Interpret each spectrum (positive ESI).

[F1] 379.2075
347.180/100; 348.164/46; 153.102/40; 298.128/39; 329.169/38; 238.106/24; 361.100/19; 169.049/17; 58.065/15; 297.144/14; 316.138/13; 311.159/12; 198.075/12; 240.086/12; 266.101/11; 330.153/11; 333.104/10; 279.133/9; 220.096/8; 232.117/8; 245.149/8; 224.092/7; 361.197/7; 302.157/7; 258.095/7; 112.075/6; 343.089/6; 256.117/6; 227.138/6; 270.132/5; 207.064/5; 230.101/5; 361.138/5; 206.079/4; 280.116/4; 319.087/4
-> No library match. Formula candidates: C16H31N2O8+, score 0.89. If right, neutral C16H30N2O8, [M+H]+. Under C16H31N2O8+: fragments: 348.164 C15H26NO8+, 347.180 C15H27N2O7+, 330.153 C15H24NO7+, 329.169 C15H25N2O6+, 316.138 C14H22NO7+, 311.159 C15H23N2O5+, 298.128 C14H20NO6+, 297.144 C14H21N2O5+, 280.116 C14H18NO5+, 279.133 C14H19N2O4+, 270.132 C13H20NO5+, 266.101 C13H16NO5+, 245.149 C11H21N2O4+, 232.117 C10H18NO5+, 230.101 C10H16NO5+, 227.138 C11H19N2O3+, 207.064 C11H11O4+, 206.079 C11H12NO3+, 198.075 C9H12NO4+, 169.049 C8H9O4+, 153.102 C8H13N2O+, 112.075 C6H10NO+, 58.065 C3H8N+. Precursor loses CH5N to 348.164, CH4O to 347.180. Retention time: 1.1 min.

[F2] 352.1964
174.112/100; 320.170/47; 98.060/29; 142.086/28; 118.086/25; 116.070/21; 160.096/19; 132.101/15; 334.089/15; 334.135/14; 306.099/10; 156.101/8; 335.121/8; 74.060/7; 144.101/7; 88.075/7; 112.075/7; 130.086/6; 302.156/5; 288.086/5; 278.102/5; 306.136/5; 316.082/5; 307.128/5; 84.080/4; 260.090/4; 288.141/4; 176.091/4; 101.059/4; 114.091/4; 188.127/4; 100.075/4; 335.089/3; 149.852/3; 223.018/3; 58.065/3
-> Ion C15H30NO8+, likely [M+H]+ of C15H29NO8; structure open. Retention time: 1.3 min.
Annotated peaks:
320.170 C14H26NO7+ loss of CH4O
174.112 C8H16NO3+ loss of C7H14O5
160.096 C7H14NO3+ loss of C8H16O5
156.101 C8H14NO2+ loss of C7H16O6
144.101 C7H14NO2+
142.086 C7H12NO2+
132.101 C6H14NO2+
130.086 C6H12NO2+
118.086 C5H12NO2+
116.070 C5H10NO2+
112.075 C6H10NO+
98.060 C5H8NO+
88.075 C4H10NO+
84.080 C5H10N+
74.060 C3H8NO+

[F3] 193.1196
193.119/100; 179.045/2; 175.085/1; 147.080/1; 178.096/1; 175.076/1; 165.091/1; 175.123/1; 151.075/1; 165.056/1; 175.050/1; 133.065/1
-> Best ion formula, uncertain: C10H18NaO2+. This ion alone may not settle the call. Retention time: 2.4 min.

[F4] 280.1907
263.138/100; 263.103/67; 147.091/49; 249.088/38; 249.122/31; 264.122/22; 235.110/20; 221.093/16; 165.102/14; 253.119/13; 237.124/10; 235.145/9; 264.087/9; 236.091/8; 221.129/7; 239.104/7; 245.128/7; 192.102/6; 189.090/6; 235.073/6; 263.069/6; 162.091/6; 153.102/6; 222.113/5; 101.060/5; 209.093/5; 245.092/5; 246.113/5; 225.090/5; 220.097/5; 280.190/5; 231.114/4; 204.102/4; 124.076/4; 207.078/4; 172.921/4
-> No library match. Formula: undetermined. Low-mass fragments fit 101.060 C5H9O2+. Retention time: 2.5 min.

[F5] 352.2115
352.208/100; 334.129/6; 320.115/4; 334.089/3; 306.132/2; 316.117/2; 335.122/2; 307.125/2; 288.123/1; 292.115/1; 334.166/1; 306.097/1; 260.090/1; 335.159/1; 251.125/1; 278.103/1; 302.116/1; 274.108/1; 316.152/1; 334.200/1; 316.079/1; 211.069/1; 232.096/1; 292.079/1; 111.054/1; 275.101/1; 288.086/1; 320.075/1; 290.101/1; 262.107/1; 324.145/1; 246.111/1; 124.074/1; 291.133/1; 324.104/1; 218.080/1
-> Best ion formula, uncertain: C19H30NO5+. This spectrum alone may not be enough to confirm it. Retention time: 2.7 min.

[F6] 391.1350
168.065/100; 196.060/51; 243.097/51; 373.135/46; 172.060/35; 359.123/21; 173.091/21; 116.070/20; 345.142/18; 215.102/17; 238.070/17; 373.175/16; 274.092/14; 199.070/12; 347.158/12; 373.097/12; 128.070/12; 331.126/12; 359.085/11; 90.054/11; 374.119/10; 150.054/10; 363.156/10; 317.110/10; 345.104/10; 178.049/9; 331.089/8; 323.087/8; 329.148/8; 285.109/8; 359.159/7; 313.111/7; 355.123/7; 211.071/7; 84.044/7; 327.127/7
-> Best ion formula, uncertain: C15H23N2O10+. Retention time: 2.8 min.
Annotated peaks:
331.126 C14H21NO8+•
323.087 C14H15N2O7+ loss of CH8O3
313.111 C11H21O10+ loss of C4H2N2
274.092 C11H16NO7+ loss of C4H7NO3
243.097 C10H15N2O5+ loss of C5H8O5
238.070 C11H12NO5+ loss of C4H11NO5
215.102 C9H15N2O4+ loss of C6H8O6
199.070 C8H11N2O4+ loss of C7H12O6
196.060 C9H10NO4+ loss of C6H13NO6
178.049 C9H8NO3+
173.091 C7H13N2O3+
172.060 C7H10NO4+
168.065 C8H10NO3+
150.054 C8H8NO2+
128.070 C6H10NO2+
116.070 C5H10NO2+
90.054 C3H8NO2+
84.044 C4H6NO+

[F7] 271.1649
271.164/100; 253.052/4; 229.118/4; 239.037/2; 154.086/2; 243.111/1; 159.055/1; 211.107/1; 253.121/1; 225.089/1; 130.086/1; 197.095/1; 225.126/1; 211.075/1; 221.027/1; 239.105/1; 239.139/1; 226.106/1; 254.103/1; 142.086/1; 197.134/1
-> Best ion formula, uncertain: C13H23N2O4+. This spectrum alone may not be enough to confirm it. Retention time: 2.8 min.

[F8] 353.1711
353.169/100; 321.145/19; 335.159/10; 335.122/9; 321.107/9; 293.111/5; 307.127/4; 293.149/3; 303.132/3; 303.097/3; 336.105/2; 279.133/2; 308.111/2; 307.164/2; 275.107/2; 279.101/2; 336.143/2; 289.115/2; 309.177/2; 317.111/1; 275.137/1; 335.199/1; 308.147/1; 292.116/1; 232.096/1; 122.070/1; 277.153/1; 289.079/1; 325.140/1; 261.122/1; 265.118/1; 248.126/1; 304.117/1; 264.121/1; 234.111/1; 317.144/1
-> Best ion formula, uncertain: C17H25N2O6+. This ion alone may not settle the call. Retention time: 3.4 min.

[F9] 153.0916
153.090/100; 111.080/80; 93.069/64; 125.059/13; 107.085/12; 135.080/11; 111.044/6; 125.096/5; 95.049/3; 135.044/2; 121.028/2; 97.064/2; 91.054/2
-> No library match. Formula: undetermined. Precursor loses C2H4 to 125.059, C2H2O to 111.080, CH2O2 to 107.085, C2H4O2 to 93.069. Low-mass fragments fit 135.080 C9H11O+, 125.096 C8H13O+, 125.059 C7H9O2+, 111.080 C7H11O+, 111.044 C6H7O2+, 107.085 C8H11+, 93.069 C7H9+. Retention time: 3.7 min.

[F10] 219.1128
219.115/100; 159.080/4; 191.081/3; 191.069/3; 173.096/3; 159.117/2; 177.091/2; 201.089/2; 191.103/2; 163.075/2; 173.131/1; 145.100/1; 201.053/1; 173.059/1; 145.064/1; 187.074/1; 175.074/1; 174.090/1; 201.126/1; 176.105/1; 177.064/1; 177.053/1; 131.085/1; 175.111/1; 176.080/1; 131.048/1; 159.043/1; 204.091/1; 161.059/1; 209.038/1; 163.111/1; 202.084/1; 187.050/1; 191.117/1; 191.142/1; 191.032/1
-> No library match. Formula: undetermined. Precursor loses CO to 191.117, C2H4 to 191.081, C3H6 to 177.064, CH3NO to 174.090. Low-mass fragments fit 163.111 C11H15O+, 131.085 C10H11+. Retention time: 3.7 min.

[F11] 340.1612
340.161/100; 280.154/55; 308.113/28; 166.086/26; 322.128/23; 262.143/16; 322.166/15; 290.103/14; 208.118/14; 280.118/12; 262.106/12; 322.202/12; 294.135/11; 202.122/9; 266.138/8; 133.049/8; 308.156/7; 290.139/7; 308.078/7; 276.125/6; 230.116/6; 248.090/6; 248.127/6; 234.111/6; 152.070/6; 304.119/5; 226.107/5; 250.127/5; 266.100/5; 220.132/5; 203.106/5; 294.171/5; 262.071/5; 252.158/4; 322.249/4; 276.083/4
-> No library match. Formula: undetermined. Precursor loses C5H8O4 to 208.118. Low-mass fragments fit 166.086 C9H12NO2+, 152.070 C8H10NO2+, 133.049 C5H9O4+. Retention time: 3.8 min.

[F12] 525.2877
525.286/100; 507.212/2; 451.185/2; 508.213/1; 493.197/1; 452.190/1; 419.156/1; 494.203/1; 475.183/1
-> Composition C22H46NaO12+; not identified further. This ion alone may not settle the call. Retention time: 3.9 min.

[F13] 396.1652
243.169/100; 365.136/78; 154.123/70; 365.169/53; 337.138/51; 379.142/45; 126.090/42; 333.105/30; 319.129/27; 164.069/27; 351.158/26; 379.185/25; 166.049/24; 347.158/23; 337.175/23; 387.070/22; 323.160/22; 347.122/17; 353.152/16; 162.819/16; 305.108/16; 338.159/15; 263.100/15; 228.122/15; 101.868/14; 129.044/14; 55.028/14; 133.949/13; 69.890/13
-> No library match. Formula: undetermined. Low-mass fragments fit 166.049 C8H8NO3+, 129.044 C8H5N2+, 126.090 C7H12NO+. Retention time: 4.1 min.

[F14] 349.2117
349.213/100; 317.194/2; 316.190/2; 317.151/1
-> Composition C19H29N2O4+; not identified further. A better scan would help confirm this. Retention time: 4.2 min.

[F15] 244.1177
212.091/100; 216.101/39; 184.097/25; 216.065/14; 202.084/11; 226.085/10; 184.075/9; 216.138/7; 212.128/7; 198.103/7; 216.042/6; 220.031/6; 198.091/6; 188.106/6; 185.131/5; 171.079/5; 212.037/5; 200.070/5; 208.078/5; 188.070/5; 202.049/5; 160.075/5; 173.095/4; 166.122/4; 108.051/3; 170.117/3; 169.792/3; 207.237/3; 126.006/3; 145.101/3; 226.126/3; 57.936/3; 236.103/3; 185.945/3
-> Best ion formula, uncertain: C11H18NO5+. Retention time: 4.2 min.
Annotated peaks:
212.091 C10H14NO4+ loss of CH4O
184.097 C9H14NO3+ loss of C2H4O2
166.122 C10H16NO+ loss of CH2O4
160.075 C10H10NO+ loss of CH8O4

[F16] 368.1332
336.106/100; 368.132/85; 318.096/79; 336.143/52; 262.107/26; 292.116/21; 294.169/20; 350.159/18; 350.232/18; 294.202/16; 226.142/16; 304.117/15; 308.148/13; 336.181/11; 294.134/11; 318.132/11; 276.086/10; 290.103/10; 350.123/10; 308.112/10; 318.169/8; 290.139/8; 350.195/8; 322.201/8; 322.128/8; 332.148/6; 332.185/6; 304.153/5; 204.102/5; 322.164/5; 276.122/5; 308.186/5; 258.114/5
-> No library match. Formula candidates: C17H22NO8+, score 0.87. If right, neutral C17H21NO8, [M+H]+. Under C17H22NO8+: fragment formulas: 336.106 C16H18NO7+, 318.096 C16H16NO6+, 308.112 C15H18NO6+, 304.117 C16H18NO5+, 276.122 C15H18NO4+, 276.086 C14H14NO5+, 262.107 C14H16NO4+. Precursor loses CH4O to 336.106, CH2O2 + H2O to 304.117. Retention time: 4.4 min.

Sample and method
Source given for the study: environmental samples
Instrument: LTQ Orbitrap Elite
Material: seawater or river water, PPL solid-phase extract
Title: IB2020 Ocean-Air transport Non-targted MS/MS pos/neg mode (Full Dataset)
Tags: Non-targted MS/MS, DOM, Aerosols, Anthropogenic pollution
